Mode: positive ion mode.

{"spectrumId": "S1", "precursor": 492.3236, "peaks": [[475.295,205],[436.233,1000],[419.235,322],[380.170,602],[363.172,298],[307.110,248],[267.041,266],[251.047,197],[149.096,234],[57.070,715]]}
Tentative composition C28H47NO4P+. This spectrum alone may not be enough to confirm it. Eluted at 69 s.

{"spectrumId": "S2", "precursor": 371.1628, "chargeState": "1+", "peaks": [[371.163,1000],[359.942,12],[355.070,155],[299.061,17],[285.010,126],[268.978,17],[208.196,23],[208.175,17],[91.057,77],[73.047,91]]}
Reads as siloxane background ion. (p = 0.95). Eluted at 75 s.

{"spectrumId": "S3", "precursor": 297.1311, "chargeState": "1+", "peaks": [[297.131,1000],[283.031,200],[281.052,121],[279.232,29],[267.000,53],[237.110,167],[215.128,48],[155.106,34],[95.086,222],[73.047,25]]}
Ion formula C13H22NaO6+; adduct and structure open. This ion alone may not settle the call. Eluted at 77 s.

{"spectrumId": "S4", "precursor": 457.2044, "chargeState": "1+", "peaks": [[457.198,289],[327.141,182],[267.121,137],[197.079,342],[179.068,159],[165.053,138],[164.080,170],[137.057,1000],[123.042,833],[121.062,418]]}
Likely formula C20H34O10 ([M+Na]+, ion C20H34NaO10+). (p = 0.80). Eluted at 78 s.
Assigned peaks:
m/z 327.141 C14H24NaO7+ loss of C6H10O3
m/z 267.121 C12H20NaO5+ loss of C8H14O5
m/z 197.079 C8H14NaO4+
m/z 179.068 C8H12NaO3+
m/z 165.053 C7H10NaO3+
m/z 137.057 C6H10NaO2+
m/z 123.042 C5H8NaO2+
m/z 121.062 C6H10NaO+

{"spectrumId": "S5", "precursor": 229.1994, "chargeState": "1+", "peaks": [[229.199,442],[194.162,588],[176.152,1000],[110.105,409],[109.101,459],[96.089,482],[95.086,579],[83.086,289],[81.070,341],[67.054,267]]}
Ion formula C13H26NO2+; adduct and structure open. What was isolated is the M+1 isotope of that ion. Eluted at 78 s.

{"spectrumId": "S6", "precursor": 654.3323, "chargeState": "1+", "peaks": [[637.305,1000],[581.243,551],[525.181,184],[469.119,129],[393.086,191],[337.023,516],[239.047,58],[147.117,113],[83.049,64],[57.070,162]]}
Tentatively CC(C)(C)c1ccc(OP2(=O)OCC3(CO2)COP(=O)(Oc2ccc(C(C)(C)C)cc2C(C)(C)C)OC3)c(C(C)(C)C)c1 (C33H50O8P2, [M+NH4]+). Likely class: Organic phosphoric acids and derivatives. (p = 0.65). Eluted at 79 s.
Ranked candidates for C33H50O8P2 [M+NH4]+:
CC(C)(C)c1ccc(OP2(=O)OCC3(CO2)COP(=O)(Oc2ccc(C(C)(C)C)cc2C(C)(C)C)OC3)c(C(C)(C)C)c1, p=0.65
other, p=0.35
Assigned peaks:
m/z 637.305 C33H51O8P2+ loss of NH3
m/z 581.243 C29H43O8P2+ loss of C4H11N
m/z 525.181 C25H35O8P2+ loss of C8H19N
m/z 469.119 C21H27O8P2+ loss of C12H27N
m/z 393.086 C15H23O8P2+
m/z 337.023 C11H15O8P2+
m/z 239.047 C11H12O4P+
m/z 147.117 C11H15+
m/z 83.049 C5H7O+
m/z 57.070 C4H9+

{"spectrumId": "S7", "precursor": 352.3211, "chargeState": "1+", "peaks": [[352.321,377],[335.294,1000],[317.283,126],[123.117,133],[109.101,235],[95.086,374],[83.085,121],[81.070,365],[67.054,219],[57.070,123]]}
A weak lead: FA 22:3, C22H38O2, [M+NH4]+. (p = 0.50). Eluted at 79 s.
Assigned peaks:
m/z 352.321 C22H42NO2+ (precursor)
m/z 335.294 C22H39O2+ loss of NH3
m/z 317.283 C22H37O+ loss of H2O + NH3
m/z 123.117 C9H15+
m/z 109.101 C8H13+
m/z 95.086 C7H11+
m/z 83.085 C6H11+
m/z 81.070 C6H9+
m/z 67.054 C5H7+
m/z 57.070 C4H9+

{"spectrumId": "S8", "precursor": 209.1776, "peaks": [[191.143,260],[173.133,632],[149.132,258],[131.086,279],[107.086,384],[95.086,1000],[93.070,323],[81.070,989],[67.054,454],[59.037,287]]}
Low-mass fragments fit 149.132 C11H17+. Eluted at 80 s.

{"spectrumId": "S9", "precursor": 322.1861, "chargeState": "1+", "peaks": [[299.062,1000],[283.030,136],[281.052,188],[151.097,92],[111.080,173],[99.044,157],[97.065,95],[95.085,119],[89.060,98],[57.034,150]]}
Low-mass fragments fit 151.097 C6H15O4+, 111.080 C7H11O+, 99.044 C5H7O2+, 97.065 C6H9O+, 95.085 C7H11+, 89.060 C4H9O2+, 57.034 C3H5O+. Eluted at 80 s.

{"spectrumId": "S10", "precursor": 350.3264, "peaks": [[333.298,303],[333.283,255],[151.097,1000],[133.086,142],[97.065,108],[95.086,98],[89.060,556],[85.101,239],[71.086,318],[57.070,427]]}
[M+NH4]+ of C19H40O4; a weak lead is 2-[2-(2-tridecoxyethoxy)ethoxy]ethanol, CCCCCCCCCCCCCOCCOCCOCCO or something close to it. Likely class: Organooxygen compounds. (p = 0.54). Eluted at 80 s.
Ranked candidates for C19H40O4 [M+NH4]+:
2-[2-(2-tridecoxyethoxy)ethoxy]ethanol, CCCCCCCCCCCCCOCCOCCOCCO, p=0.54
2-[2-[2-(11-methyldodecoxy)ethoxy]ethoxy]ethanol, CC(C)CCCCCCCCCCOCCOCCOCCO, p=0.07
other, p=0.39
Assigned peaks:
m/z 151.097 C6H15O4+ loss of C13H29N
m/z 97.065 C6H9O+
m/z 95.086 C7H11+
m/z 85.101 C6H13+
m/z 71.086 C5H11+
m/z 57.070 C4H9+

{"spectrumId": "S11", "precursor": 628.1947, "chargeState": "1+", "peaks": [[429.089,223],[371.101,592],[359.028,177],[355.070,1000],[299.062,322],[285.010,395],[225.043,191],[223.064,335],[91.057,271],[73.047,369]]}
Reads as siloxane background ion. (p = 0.95). Eluted at 81 s.

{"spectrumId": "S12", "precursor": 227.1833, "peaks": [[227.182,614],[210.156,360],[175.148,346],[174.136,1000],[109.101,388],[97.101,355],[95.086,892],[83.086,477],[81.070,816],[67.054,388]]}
Ion formula C13H24NO2+; adduct and structure open. What was isolated is the M+1 isotope of that ion. (p = 0.98). Eluted at 81 s.

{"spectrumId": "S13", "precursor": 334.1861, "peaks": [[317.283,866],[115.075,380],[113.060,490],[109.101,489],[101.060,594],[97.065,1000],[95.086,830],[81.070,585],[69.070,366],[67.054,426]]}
Likely formula C15H24O7 ([M+NH4]+, ion C15H28NO7+). (p = 0.86). Eluted at 82 s.
Ranked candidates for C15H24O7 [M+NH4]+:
CC1(C)OCC(C2OC(C)(C)OC2C2OC(C)(C)OC2=O)O1, p=0.11
other, p=0.89
Assigned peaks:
m/z 115.075 C6H11O2+
m/z 113.060 C6H9O2+
m/z 109.101 C8H13+
m/z 101.060 C5H9O2+
m/z 97.065 C6H9O+
m/z 95.086 C7H11+
m/z 81.070 C6H9+
m/z 69.070 C5H9+
m/z 67.054 C5H7+

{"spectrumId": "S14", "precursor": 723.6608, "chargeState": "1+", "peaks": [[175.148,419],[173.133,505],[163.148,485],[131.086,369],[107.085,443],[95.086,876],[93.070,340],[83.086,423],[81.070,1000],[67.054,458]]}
Low-mass fragments fit 173.133 C13H17+, 163.148 C12H19+, 131.086 C10H11+, 107.085 C8H11+, 95.086 C7H11+, 93.070 C7H9+, 83.086 C6H11+, 81.070 C6H9+, 67.054 C5H7+. Eluted at 83 s.

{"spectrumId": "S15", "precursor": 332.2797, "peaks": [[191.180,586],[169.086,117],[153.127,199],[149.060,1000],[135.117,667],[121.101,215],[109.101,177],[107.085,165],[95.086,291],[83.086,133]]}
Tentative composition C18H38NO4+. (p = 0.59). Eluted at 83 s.
Ranked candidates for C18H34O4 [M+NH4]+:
CC(C)CC(C)(C#CC(C)(CC(C)C)OCCO)OCCO, p=0.20
other, p=0.80
Assigned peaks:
m/z 169.086 C9H13O3+ loss of C9H25NO
m/z 153.127 C10H17O+ loss of C8H21NO3
m/z 135.117 C10H15+ loss of C8H23NO4
m/z 121.101 C9H13+
m/z 109.101 C8H13+
m/z 107.085 C8H11+
m/z 95.086 C7H11+
m/z 83.086 C6H11+

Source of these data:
MS platform: Q Exactive HF
Preparation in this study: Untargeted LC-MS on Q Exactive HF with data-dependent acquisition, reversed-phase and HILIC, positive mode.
Sample metadata: method: HILIC, positive mode, DDA; run type: pooled QC
Data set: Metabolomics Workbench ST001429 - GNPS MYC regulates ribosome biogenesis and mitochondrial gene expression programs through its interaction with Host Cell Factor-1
